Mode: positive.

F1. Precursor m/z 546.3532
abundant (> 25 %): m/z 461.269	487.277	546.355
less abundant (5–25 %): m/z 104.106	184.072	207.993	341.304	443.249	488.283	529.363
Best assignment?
Mass differences fit C3H9N to 487.277. Low-mass fragments fit 104.106 C5H14NO+. RT = 9.3 min

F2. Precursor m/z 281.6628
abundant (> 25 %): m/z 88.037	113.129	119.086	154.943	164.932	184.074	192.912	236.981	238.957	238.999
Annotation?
Unknown. RT = 9.3 min

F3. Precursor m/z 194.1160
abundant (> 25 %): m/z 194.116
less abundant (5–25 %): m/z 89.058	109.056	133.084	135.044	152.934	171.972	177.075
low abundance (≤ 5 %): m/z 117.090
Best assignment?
Best ion formula, uncertain: C11H16NO2+. A better scan would help confirm this. RT = 9.3 min

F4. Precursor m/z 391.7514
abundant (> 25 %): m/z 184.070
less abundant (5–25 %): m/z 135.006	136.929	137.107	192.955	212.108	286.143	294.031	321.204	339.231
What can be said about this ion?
Low-mass fragments fit 137.107 C8H13N2+. RT = 9.4 min

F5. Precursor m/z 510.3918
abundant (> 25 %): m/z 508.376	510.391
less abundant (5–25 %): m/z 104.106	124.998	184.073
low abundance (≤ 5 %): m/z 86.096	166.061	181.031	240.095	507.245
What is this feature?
The ion is C26H57NO6P+. Estimated probability 1.00. RT = 9.4 min.
Peak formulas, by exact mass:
m/z 86.096 C5H12N+
m/z 104.106 C5H14NO+
m/z 166.061 C5H13NO3P+
m/z 184.073 C5H15NO4P+
m/z 510.391 C26H57NO6P+ (precursor)

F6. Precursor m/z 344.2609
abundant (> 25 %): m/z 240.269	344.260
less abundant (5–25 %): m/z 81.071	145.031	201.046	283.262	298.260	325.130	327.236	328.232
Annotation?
Low-mass fragments fit 81.071 C6H9+. RT = 9.4 min

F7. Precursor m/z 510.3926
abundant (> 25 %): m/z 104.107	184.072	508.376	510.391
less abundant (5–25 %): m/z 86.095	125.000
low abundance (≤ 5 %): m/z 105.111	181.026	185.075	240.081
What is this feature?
The ion is C26H57NO6P+. Estimated probability 1.00. RT = 9.5 min.
Peak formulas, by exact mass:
m/z 86.095 C5H12N+
m/z 104.107 C5H14NO+
m/z 125.000 C2H6O4P+
m/z 181.026 C5H10O5P+
m/z 184.072 C5H15NO4P+
m/z 510.391 C26H57NO6P+ (precursor)

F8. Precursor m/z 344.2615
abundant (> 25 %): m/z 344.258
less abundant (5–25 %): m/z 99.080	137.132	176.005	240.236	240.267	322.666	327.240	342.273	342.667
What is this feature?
Low-mass fragments fit 137.132 C10H17+. RT = 9.5 min

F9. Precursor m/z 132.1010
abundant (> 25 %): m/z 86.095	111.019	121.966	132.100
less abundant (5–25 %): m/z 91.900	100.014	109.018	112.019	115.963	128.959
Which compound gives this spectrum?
Best ion formula, uncertain: C6H14NO2+. A better scan would help confirm this. RT = 9.5 min

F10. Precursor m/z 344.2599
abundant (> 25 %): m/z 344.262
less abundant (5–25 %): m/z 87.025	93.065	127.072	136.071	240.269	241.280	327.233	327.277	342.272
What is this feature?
Mass differences fit NH3 to 327.233. RT = 9.5 min

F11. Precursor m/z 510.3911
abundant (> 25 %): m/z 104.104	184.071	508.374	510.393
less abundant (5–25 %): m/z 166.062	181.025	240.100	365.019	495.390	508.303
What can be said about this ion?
Likely formula C26H56NO6P ([M+H]+, ion C26H57NO6P+). RT = 9.5 min

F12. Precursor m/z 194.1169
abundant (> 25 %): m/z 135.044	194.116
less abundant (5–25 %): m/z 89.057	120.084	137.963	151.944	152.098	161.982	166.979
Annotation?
Best ion formula, uncertain: C11H16NO2+. RT = 9.5 min

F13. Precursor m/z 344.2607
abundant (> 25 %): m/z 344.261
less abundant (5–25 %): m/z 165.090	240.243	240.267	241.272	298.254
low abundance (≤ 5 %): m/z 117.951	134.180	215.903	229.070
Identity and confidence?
Mass differences fit CH2O2 to 298.254. RT = 9.6 min

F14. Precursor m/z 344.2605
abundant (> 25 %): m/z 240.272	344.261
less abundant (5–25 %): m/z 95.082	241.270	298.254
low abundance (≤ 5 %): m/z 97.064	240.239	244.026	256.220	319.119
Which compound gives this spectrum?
Mass differences fit CH2O2 to 298.254. RT = 9.6 min

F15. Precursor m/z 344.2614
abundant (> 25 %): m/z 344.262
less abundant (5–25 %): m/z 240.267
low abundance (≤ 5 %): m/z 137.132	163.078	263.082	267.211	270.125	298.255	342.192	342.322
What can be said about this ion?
Mass differences fit CH2O2 to 298.255. Low-mass fragments fit 137.132 C10H17+. Candidate ion formulas, none certain: C19H38NO2S+, score 0.13. RT = 9.6 min

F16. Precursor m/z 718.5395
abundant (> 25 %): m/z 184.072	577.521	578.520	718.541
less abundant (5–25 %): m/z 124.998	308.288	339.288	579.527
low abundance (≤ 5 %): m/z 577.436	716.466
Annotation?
The ion is C39H77NO8P+. Estimated probability 1.00. RT = 9.6 min.
Peak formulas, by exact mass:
m/z 184.072 C5H15NO4P+
m/z 339.288 C21H39O3+
m/z 578.520 C33H73NO4P+
m/z 718.541 C39H77NO8P+ (precursor)

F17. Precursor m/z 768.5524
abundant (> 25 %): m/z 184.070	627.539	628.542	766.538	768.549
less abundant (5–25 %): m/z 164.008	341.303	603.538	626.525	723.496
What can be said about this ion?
The ion is C43H79NO8P+. RT = 9.6 min

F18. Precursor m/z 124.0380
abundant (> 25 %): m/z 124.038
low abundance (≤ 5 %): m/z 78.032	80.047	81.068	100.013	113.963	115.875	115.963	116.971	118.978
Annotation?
Best ion formula, uncertain: C6H6NO2+. A better scan would help confirm this. RT = 9.7 min

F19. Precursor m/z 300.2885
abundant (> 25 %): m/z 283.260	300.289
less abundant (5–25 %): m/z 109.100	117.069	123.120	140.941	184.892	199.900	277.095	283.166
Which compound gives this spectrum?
Best ion formula, uncertain: C18H38NO2+. RT = 9.7 min

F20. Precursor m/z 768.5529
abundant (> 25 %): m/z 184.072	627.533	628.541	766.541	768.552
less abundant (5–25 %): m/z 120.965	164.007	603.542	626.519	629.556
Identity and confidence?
Best ion formula, uncertain: C43H79NO8P+. Estimated probability 0.82. RT = 9.7 min.
Peak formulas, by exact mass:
m/z 184.072 C5H15NO4P+
m/z 626.519 C37H73NO4P+
m/z 627.533 C41H71O4+
m/z 628.541 C37H75NO4P+
m/z 768.552 C43H79NO8P+ (precursor)

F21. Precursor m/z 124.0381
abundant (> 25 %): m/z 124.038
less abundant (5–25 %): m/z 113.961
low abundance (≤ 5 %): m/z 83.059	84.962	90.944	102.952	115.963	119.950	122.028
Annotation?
Best ion formula, uncertain: C6H6NO2+. A better scan would help confirm this. RT = 9.7 min

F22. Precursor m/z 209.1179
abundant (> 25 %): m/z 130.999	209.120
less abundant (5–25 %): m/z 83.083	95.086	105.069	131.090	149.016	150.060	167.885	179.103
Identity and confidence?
Low-mass fragments fit 105.069 C8H9+. RT = 9.7 min

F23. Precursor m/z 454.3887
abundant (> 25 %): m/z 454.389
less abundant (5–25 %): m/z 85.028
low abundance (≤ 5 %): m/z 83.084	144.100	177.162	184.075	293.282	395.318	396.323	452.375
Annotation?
A weak lead: CAR 20:1, C27H52NO4, [M]+. Estimated probability 0.60. RT = 9.7 min.
Peak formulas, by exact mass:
m/z 83.084 C6H11+
m/z 85.028 C4H5O2+
m/z 144.100 C7H14NO2+
m/z 177.162 C13H21+
m/z 293.282 C20H37O+
m/z 454.389 C27H52NO4+ (precursor)

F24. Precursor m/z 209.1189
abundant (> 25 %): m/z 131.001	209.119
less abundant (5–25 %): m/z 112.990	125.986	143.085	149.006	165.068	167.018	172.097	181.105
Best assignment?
Low-mass fragments fit 143.085 C11H11+. RT = 9.7 min

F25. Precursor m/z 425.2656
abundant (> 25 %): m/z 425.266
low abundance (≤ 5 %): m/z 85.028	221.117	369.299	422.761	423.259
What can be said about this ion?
The ion is C25H38NaO4+. Another ion of the same compound would help confirm this. RT = 9.7 min

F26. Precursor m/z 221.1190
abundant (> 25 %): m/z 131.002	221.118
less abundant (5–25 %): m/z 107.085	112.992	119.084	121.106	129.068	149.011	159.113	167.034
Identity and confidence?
Unassigned. RT = 9.7 min

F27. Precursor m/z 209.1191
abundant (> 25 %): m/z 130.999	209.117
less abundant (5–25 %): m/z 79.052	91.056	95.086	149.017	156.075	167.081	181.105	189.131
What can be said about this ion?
Not annotated. RT = 9.8 min

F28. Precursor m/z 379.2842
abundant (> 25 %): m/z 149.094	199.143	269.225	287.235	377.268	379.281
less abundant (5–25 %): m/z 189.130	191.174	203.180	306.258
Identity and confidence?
The ion is C23H39O4+. RT = 9.8 min

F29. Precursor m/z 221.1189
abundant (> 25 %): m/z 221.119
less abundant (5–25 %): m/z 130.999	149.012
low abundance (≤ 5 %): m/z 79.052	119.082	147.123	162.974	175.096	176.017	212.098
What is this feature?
Low-mass fragments fit 147.123 C5H15N4O+. RT = 9.8 min

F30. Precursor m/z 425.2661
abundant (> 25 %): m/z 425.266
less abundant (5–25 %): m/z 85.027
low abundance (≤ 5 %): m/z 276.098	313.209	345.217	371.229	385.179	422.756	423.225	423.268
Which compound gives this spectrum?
Best ion formula, uncertain: C25H38NaO4+. Another ion of the same compound would help confirm this. RT = 9.8 min

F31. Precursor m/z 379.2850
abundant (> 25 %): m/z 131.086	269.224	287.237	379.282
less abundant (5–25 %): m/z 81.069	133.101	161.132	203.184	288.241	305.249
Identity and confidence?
Best ion formula, uncertain: C23H39O4+. Estimated probability 0.86. RT = 9.8 min.
Peak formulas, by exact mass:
m/z 81.069 C6H9+
m/z 133.101 C10H13+
m/z 161.132 C12H17+
m/z 269.224 C20H29+
m/z 287.237 C20H31O+ loss of C3H8O3
m/z 379.282 C23H39O4+ (precursor)

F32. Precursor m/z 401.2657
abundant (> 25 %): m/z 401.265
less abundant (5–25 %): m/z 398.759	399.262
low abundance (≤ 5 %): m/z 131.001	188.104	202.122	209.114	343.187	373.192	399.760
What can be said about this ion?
The ion is C23H38NaO4+. Another ion of the same compound would help confirm this. RT = 9.8 min

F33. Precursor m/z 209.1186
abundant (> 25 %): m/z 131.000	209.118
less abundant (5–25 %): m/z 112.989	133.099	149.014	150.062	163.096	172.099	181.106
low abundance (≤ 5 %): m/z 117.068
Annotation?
Unknown. RT = 9.8 min

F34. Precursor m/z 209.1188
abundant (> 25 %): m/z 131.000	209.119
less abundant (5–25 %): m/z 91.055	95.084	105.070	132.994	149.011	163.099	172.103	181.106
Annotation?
Low-mass fragments fit 105.070 C8H9+, 91.055 C7H7+. RT = 9.8 min

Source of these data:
Sample origin: Mus musculus
MS platform: maXis
Run details: health: autism spectrum disorder model
Project: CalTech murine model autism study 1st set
